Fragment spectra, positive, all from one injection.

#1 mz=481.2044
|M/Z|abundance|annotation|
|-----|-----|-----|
|121.1008|2||
|133.1019|3||
|135.1177|3||
|136.1193|2||
|153.0215|4||
|163.0392|4||
|175.1494|4||
|177.0550|6|C10H9O3+|
|177.1615|2||
|203.0542|4||
|227.0529|2||
|245.0636|9|C8H14NaO7+|
|271.0412|2||
|286.0445|2||
|287.0463|3||
|289.0533|100|C9H14NaO9+ (C13H20O lost)|
|290.0573|7||
|291.0534|3||
|301.0712|11||
|302.0735|21||
|303.0831|9|C14H16NaO6+ (C8H18O4 lost)|
|304.0815|2||
|435.2028|2||
|437.2122|2||
|439.2299|7||
|463.1987|3||
|479.1868|7||
|481.2043|15|C22H34NaO10+ (precursor)|
Annotation: Likely formula C22H34O10 ([M+Na]+, ion C22H34NaO10+). This scan alone may not settle the call. (p = 0.84). tR 4.2 min.

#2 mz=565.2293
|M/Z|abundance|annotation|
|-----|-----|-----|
|121.0646|4|C8H9O+|
|145.0280|13|C9H5O2+|
|146.0282|2||
|177.0547|100|C10H9O3+|
|178.0582|15||
|195.0634|3||
|271.1211|3||
|287.0622|3||
|321.0981|5|C16H17O7+|
|339.1095|6||
|425.1038|2||
Annotation: Likely formula C28H36O12 ([M+H]+, ion C28H37O12+). (p = 0.81). tR 4.5 min.
Possible structures for C28H36O12 [M+H]+ (probability): 0.48 COc1cc(C=CC(=O)OCC2OC(OCCC=CCC3C(=O)CCC3CC(=O)O)C(O)C(O)C2O)ccc1O | 0.52 other

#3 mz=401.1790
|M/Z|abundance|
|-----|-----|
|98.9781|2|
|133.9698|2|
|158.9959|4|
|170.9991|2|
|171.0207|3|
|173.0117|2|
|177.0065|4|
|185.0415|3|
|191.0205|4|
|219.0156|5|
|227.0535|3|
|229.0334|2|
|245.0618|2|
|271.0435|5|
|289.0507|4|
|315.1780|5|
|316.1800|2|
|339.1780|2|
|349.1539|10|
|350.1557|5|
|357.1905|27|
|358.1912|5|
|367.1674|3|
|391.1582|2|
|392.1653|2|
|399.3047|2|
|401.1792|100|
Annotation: Likely formula C17H30O9 ([M+Na]+, ion C17H30NaO9+). tR 4.9 min.

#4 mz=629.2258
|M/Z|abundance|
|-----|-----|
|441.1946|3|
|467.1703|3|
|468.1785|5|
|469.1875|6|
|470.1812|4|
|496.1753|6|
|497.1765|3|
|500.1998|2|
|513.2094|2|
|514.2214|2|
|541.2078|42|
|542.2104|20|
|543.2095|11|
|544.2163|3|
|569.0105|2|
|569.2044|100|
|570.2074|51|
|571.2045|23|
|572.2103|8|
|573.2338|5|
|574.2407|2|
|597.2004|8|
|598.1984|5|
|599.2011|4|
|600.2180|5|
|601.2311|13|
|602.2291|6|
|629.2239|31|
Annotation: Mass differences fit CO to 601.2311, C2H4O2 to 569.2044. tR 7.0 min.

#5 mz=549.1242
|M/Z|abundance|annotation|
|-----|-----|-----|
|163.0389|55|C9H7O3+|
|164.0426|6||
|177.0553|8|C10H9O3+|
|181.0439|5||
|287.0573|6||
|301.0708|100|C16H13O6+|
|302.0732|27||
|303.0748|5||
|325.0917|5|C15H17O8+|
|337.0991|9||
|365.1371|5|C22H21O5+ (C3H4O9 lost)|
|407.0842|5|C15H19O13+ (C10H6O lost)|
|429.1525|5||
Annotation: [M+H]+ of C25H24O14; probably Chrysoeriol 7-O-(6''-malonyl-glucoside), COc1cc(-c2cc(=O)c3c(O)cc(OC4OC(COC(=O)CC(=O)O)C(O)C(O)C4O)cc3o2)ccc1O or a near isomer. (p = 0.78). tR 4.3 min.
Possible structures for C25H24O14 [M+H]+ (probability): 0.07 Chrysoeriol 7-O-(6''-malonyl-glucoside), COc1cc(-c2cc(=O)c3c(O)cc(OC4OC(COC(=O)CC(=O)O)C(O)C(O)C4O)cc3o2)ccc1O | 0.06 COc1c(OC2OC(COC(=O)CC(=O)O)C(O)C(O)C2O)cc2oc(-c3ccc(O)cc3)cc(=O)c2c1O | 0.03 COc1c(OC2OC(COC(=O)CC(=O)O)C(O)C(O)C2O)cc2occ(-c3ccc(O)cc3)c(=O)c2c1O | 0.84 other

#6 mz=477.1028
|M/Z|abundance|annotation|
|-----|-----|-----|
|135.1147|2||
|145.0302|2||
|163.0394|3||
|177.0547|6|C10H9O3+|
|195.1440|1||
|195.1739|1||
|213.1467|1||
|213.1844|2||
|237.0319|1||
|286.0468|24|C15H10O6+•|
|287.0527|3||
|301.0705|100|C16H13O6+ (C6H8O6 lost)|
|302.0724|19||
|303.0755|3||
Annotation: [M+H]+ of C22H20O12; a weak lead is Chrysoeriol glucuronide, COc1cc(-c2cc(=O)c3c(O)cc(OC4OC(C(=O)O)C(O)C(O)C4O)cc3o2)ccc1O or something close to it. Likely class: Flavonoids. (p = 0.52). tR 4.2 min.
Possible structures for C22H20O12 [M+H]+ (probability): 0.26 Chrysoeriol glucuronide, COc1cc(-c2cc(=O)c3c(O)cc(OC4OC(C(=O)O)C(O)C(O)C4O)cc3o2)ccc1O | 0.17 Diosmetin 7-glucuronide, COc1ccc(-c2cc(=O)c3c(O)cc(OC4OC(C(=O)O)C(O)C(O)C4O)cc3o2)cc1O | 0.57 other

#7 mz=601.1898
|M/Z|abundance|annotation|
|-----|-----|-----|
|287.0747|21|C10H16NaO8+|
|337.1049|100|C18H18NaO5+|
|338.1090|22||
|339.1057|4|C14H20NaO8+|
Annotation: Ion formula probably C28H34NaO13+. (p = 0.90). tR 1.0 min.

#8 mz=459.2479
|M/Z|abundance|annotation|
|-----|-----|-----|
|69.0721|2||
|81.0713|5||
|83.0875|3||
|93.0709|4||
|95.0864|9|C7H11+|
|97.1007|4||
|98.9842|25||
|105.0685|3||
|109.1008|7|C8H13+|
|121.1032|2||
|123.1169|6|C9H15+|
|127.0155|21||
|137.1293|2||
|139.1102|4|C7H16NaO+|
|148.9977|16|C2H7NaO4P+|
|149.1327|4||
|155.0096|29||
|163.1468|2||
|183.0418|37||
|201.0527|9||
|263.2358|4|C16H32NaO+ (C5H9O6P lost)|
|287.0554|7||
|311.2577|14|C19H35O3+ (C2H6NaO4P lost)|
|312.2621|4||
|337.2744|100||
|338.2775|4||
|456.2419|3||
|459.2463|10|C21H41NaO7P+ (precursor)|
Annotation: Ion formula probably C21H41NaO7P+. Likely class: Glycerophospholipids. This scan alone may not settle the call. (p = 0.87). tR 7.6 min.

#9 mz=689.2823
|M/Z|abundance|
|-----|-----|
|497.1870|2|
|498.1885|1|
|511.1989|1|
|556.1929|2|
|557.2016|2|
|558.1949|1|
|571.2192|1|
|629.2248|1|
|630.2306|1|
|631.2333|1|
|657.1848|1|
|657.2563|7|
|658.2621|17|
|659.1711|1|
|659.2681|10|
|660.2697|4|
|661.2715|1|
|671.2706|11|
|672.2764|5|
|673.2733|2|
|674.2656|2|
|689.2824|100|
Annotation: Formula candidates: C35H45O14+ 0.75. Top candidate: [M+H]+ of C35H44O14. Assuming C35H45O14+: peaks explained: 671.2706 C35H43O13+, 659.2681 C34H43O13+, 657.2563 C34H41O13+, 557.2016 C29H33O11+, 497.1870 C20H33O14+. Mass differences fit H2O to 671.2706, CH4O to 657.2563. tR 6.2 min.

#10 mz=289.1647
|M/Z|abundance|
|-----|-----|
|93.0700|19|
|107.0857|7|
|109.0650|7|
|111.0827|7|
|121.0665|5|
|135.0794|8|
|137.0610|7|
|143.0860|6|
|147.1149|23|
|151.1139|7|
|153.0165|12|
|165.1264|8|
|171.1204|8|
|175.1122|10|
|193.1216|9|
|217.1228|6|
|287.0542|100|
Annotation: Ion formula probably C14H25O6+. This scan alone may not settle the call. Some main peaks are unassigned, so the spectrum may be mixed. tR 3.9 min.

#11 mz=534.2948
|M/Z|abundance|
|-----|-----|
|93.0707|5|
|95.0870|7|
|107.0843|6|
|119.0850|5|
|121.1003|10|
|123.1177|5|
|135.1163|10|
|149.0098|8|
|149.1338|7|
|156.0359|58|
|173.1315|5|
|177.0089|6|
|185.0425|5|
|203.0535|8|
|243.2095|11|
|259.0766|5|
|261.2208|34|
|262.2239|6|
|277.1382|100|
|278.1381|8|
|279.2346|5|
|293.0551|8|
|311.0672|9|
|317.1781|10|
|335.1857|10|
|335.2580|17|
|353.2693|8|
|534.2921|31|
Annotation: Small ions: 135.1163 C10H15+, 119.0850 C9H11+. tR 6.8 min.

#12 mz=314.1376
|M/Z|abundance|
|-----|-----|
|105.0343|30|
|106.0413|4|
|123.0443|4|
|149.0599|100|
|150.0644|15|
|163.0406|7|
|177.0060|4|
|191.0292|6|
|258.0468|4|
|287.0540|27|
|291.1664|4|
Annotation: Formula candidates: C18H20NO4+ 0.34. tR 5.2 min.

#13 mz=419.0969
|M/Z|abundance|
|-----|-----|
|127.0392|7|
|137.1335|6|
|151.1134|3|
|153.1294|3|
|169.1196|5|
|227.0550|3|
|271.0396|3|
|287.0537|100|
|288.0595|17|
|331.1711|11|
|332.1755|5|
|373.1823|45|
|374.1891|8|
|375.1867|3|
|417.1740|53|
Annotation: Composition C20H19O10+; not identified further. This scan alone may not settle the call. Some main peaks are unassigned, so the spectrum may be mixed. tR 4.2 min.

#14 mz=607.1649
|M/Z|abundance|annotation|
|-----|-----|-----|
|121.1005|2||
|153.0174|4||
|163.0388|4||
|177.0543|2||
|271.0596|100|C15H11O5+|
|272.0606|8||
|273.0744|12||
|287.0558|13|C15H11O6+|
|333.0667|3||
|361.0290|2||
|411.1021|2||
Annotation: Likely formula C28H30O15 ([M+H]+, ion C28H31O15+). Likely class: Flavonoids. (p = 0.74). tR 4.4 min.
Possible structures for C28H30O15 [M+H]+ (probability): 0.10 6''-Acetylapiin, CC(=O)OCC1OC(Oc2cc(O)c3c(=O)cc(-c4ccc(O)cc4)oc3c2)C(OC2OCC(O)(CO)C2O)C(O)C1O | 0.90 other

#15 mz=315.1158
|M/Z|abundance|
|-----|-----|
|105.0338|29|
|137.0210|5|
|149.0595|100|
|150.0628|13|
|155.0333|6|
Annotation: Formula candidates: C11H20N2NaO7+ 0.18. tR 0.6 min.

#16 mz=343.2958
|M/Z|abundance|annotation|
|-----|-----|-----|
|105.0360|10||
|163.0765|12||
|240.2320|100|C15H30NO+ (C4H9NO2 lost)|
|241.2343|10||
|315.0435|3||
Annotation: Composition C19H39N2O3+; not identified further. This scan alone may not settle the call. (p = 0.98). tR 5.7 min.

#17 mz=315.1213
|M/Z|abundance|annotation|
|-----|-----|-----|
|105.0347|27||
|106.0396|3||
|149.0594|100|C9H9O2+ (C9H10O3 lost)|
|150.0616|12||
|237.0295|4||
Annotation: Tentatively Diethylene glycol dibenzoate, O=C(OCCOCCOC(=O)c1ccccc1)c1ccccc1 (C18H18O5, [M+H]+). This scan alone may not settle the call. (p = 0.69). tR 3.9 min.
Possible structures for C18H18O5 [M+H]+ (probability): 0.69 Diethylene glycol dibenzoate, O=C(OCCOCCOC(=O)c1ccccc1)c1ccccc1 | 0.31 other

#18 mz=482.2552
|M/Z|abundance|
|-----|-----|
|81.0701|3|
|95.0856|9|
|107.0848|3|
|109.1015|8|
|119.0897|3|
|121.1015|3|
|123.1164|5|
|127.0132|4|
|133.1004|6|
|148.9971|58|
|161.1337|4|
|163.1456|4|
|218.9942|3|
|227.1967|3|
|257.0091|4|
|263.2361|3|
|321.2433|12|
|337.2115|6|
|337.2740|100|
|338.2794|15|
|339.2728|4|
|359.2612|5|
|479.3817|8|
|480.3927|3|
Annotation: Small ions: 109.1015 C8H13+, 95.0856 C7H11+. tR 7.5 min.

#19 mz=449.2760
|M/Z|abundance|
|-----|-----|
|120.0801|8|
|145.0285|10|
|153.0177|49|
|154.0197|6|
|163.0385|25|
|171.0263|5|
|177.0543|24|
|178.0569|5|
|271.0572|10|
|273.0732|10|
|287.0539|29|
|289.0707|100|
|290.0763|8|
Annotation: Composition C23H37N4O5+; not identified further. This scan alone may not settle the call. Some main peaks are unassigned, so the spectrum may be mixed. tR 4.0 min.

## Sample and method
Source given for the study: food metagenome
Mass spectrometer: maXis
Sample metadata: extract: ethanol-water (19:1); material: Thyme; setting: solid material, frozen; method: C18 reverse phase UHPLC, ESI positive, Bruker maXis impact HD; food category: food_source_plant
Dataset: GFOP - Food - Beverage - Data set 1
Tags: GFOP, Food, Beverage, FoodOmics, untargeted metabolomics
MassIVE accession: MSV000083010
